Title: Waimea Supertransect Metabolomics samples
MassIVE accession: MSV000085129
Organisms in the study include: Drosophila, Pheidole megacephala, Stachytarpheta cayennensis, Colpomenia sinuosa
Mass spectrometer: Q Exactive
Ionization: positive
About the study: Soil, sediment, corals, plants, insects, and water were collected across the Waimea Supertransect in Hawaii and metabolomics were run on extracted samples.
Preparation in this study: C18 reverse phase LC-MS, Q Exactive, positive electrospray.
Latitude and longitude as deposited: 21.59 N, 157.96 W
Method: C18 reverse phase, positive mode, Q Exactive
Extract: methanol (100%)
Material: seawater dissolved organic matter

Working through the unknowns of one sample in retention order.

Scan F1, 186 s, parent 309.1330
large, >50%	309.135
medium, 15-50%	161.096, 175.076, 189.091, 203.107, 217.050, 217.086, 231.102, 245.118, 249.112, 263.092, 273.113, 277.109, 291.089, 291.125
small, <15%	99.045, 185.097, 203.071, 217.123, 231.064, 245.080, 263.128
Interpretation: Peaks explained: 291.125 C16H19O5+, 277.109 C15H17O5+, 245.118 C15H17O3+, 231.102 C14H15O3+, 203.107 C13H15O2+, 189.091 C12H13O2+. Likely formula C16H20O6 ([M+H]+, ion C16H21O6+). (p = 0.81)

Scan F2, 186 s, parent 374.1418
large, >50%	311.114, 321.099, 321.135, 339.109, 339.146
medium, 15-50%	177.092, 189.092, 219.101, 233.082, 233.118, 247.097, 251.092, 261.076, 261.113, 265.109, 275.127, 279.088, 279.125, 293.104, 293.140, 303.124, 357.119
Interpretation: Composition C14H25NNaO9+; not identified further. Another ion of the same compound would help confirm this.

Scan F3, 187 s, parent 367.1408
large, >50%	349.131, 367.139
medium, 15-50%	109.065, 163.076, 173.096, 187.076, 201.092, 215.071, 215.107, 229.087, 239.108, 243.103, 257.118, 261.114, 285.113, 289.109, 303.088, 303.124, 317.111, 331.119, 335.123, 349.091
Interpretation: Likely formula C18H22O8 ([M+H]+, ion C18H23O8+). This scan alone may not settle the call. (p = 0.76).
Structure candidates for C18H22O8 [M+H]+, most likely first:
- 8% CC(O)C1OC(=O)CC2=C1C(O)C1OC(=O)C3(C)C(O)C4OC4C2(C)C13
- 3% CC(O)c1oc(=O)cc2c1CC1OC(=O)C3(C)C(O)C(O)C(O)C2(C)C13 (in silico)
- 89% something else

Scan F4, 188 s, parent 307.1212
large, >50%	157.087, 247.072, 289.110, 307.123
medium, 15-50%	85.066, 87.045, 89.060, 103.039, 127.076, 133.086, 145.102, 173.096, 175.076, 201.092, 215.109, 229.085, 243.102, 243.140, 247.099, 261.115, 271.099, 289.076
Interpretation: Low-mass fragments fit 157.087 C8H13O3+, 103.039 C4H7O3+, 87.045 C4H7O2+.

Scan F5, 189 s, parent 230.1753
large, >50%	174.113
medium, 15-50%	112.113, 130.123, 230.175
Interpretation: Main product ions: 174.113 C8H16NO3+, 130.123 C7H16NO+. [M+H]+ of C12H23NO3, probably Icaridin, CCC(C)OC(=O)N1CCCCC1CCO. Class: Piperidines. (p = 0.81).
Structure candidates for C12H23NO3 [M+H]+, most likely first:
- 81% Icaridin, CCC(C)OC(=O)N1CCCCC1CCO
- 19% something else

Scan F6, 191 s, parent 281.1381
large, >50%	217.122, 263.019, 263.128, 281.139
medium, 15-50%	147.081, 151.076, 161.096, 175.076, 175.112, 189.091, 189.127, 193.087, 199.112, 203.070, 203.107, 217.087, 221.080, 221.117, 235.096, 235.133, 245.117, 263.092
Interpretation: Assigned ions: 263.128 C15H19O4+, 217.122 C14H17O2+. Likely formula C15H20O5 ([M+H]+, ion C15H21O5+). (p = 0.84)

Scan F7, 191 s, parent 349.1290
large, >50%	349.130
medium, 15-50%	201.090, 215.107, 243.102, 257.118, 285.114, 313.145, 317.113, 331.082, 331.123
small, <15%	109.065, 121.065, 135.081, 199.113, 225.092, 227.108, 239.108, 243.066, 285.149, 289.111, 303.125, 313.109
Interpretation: Peaks explained: 285.114 C17H17O4+, 243.102 C15H15O3+. Tentative composition C18H21O7+. (p = 0.86)

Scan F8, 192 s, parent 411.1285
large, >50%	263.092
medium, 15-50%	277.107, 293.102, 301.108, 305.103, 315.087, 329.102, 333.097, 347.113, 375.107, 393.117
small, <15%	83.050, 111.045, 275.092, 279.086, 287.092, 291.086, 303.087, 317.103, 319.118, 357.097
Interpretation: Peaks explained: 375.107 C19H19O8+, 347.113 C18H19O7+, 333.097 C17H17O7+, 329.102 C18H17O6+, 293.102 C15H17O6+, 263.092 C14H15O5+. Likely formula C19H22O10 ([M+H]+, ion C19H23O10+). (p = 0.90)

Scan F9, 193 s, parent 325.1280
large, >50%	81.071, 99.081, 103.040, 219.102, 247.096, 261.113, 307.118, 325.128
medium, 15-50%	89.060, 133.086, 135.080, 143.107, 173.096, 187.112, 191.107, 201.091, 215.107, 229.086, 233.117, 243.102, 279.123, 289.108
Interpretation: Tentative composition C16H21O7+. This scan alone may not settle the call. (p = 0.78)

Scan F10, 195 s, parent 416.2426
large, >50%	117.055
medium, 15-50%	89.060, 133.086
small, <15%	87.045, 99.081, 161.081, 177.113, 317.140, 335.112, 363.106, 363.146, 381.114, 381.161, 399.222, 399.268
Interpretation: Candidate ion formulas, none certain: C24H34NO5+ (score 0.42, explains 61%). Low-mass fragments fit 117.055 C5H9O3+, 89.060 C4H9O2+, 87.045 C4H7O2+.

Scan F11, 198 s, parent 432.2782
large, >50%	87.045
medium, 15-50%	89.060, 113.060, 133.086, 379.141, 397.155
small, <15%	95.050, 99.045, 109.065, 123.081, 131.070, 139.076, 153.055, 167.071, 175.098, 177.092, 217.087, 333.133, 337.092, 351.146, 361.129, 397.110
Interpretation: Tentatively Nonaethylene glycol, OCCOCCOCCOCCOCCOCCOCCOCCOCCO (C18H38O10, [M+NH4]+). This scan alone may not settle the call. (p = 0.51).
Structure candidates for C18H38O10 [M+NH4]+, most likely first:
- 51% Nonaethylene glycol, OCCOCCOCCOCCOCCOCCOCCOCCOCCO
- 49% something else

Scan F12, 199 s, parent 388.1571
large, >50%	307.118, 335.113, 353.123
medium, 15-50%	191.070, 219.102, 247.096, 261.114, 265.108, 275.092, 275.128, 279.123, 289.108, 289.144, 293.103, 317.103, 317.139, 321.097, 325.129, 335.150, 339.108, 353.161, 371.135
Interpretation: No confident match or formula.

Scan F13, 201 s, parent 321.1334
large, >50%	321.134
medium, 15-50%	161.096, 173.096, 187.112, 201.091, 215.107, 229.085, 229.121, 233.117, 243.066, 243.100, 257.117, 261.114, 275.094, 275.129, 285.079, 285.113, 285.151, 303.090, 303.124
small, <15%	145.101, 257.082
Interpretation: Assigned ions: 303.124 C17H19O5+, 215.107 C14H15O2+. Likely formula C17H20O6 ([M+H]+, ion C17H21O6+). (p = 0.80)

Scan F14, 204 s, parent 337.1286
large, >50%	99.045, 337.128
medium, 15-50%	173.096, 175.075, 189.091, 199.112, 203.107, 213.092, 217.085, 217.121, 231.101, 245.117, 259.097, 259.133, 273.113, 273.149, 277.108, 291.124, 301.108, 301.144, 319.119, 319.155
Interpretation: Composition C17H21O7+; not identified further. This scan alone may not settle the call. (p = 0.97)

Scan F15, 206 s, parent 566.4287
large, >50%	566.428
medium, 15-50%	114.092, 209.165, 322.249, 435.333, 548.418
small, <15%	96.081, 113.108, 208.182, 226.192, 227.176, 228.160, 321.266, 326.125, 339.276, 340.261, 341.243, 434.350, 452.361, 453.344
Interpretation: Assigned ions: 548.418 C30H54N5O4+, 114.092 C6H12NO+. Tentatively O=C1CCCCCNC(=O)CCCCCNC(=O)CCCCCNC(=O)CCCCCNC(=O)CCCCCN1 (C30H55N5O5, [M+H]+). (p = 0.58).
Structure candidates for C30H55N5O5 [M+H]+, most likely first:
- 58% O=C1CCCCCNC(=O)CCCCCNC(=O)CCCCCNC(=O)CCCCCNC(=O)CCCCCN1
- 42% something else

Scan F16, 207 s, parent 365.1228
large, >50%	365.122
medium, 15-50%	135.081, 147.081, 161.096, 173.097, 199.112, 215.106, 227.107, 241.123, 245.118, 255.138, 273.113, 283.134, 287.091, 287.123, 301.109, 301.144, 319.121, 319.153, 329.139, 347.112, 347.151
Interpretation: Likely formula C16H22O8 ([M+Na]+, ion C16H22NaO8+). Another ion of the same compound would help confirm this. (p = 0.72)

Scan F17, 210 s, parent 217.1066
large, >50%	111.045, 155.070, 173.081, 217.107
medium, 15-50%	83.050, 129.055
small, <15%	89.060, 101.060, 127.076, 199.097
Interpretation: Main product ions: 173.081 C8H13O4+, 155.070 C8H11O3+, 111.045 C6H7O2+, 83.050 C5H7O+. Tentatively Lactone G (AA-DEG), O=C1CCCCC(=O)OCCOCCO1 (C10H16O5, [M+H]+). (p = 0.62).
Structure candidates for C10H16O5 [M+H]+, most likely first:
- 62% Lactone G (AA-DEG), O=C1CCCCC(=O)OCCOCCO1
- 38% something else

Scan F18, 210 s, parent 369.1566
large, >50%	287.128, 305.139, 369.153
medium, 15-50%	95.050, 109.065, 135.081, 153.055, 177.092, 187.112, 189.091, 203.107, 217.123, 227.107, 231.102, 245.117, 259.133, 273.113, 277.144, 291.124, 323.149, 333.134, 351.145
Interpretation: Candidate ion formulas, none certain: C18H25O8+ (score 0.55, explains 95%). If right, neutral C18H24O8, [M+H]+. Assuming C18H25O8+: fragments: 351.145 C18H23O7+, 305.139 C17H21O5+, 287.128 C17H19O4+, 277.144 C16H21O4+.

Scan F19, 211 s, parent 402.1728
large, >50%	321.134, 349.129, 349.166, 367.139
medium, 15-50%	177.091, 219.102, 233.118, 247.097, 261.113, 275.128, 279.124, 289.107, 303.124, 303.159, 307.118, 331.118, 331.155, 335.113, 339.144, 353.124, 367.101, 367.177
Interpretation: Likely calcium adduct ion: CaC16H32N3O4S+. (p = 0.64)

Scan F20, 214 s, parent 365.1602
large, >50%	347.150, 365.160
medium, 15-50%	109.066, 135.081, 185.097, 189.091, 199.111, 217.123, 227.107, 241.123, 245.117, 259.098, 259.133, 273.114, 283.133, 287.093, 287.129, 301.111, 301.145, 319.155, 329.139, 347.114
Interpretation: Likely formula C19H24O7 ([M+H]+, ion C19H25O7+). (p = 0.87)

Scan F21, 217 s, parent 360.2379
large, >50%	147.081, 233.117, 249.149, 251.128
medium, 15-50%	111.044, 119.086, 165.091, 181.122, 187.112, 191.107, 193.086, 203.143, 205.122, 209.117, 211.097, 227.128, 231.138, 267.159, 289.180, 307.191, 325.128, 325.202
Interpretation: Main product ions: 267.159 C15H23O4+, 249.149 C15H21O3+, 165.091 C10H13O2+, 147.081 C10H11O+, 119.086 C9H11+, 111.044 C6H7O2+. Likely formula C18H30O6 ([M+NH4]+, ion C18H34NO6+). (p = 0.90)

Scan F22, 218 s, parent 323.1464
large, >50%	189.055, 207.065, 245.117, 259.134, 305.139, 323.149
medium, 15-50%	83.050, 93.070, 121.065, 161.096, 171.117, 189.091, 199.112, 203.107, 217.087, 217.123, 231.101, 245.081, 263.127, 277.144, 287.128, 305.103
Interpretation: Likely formula C15H24O6 ([M+Na]+, ion C15H24NaO6+). Another ion of the same compound would help confirm this. (p = 0.78)
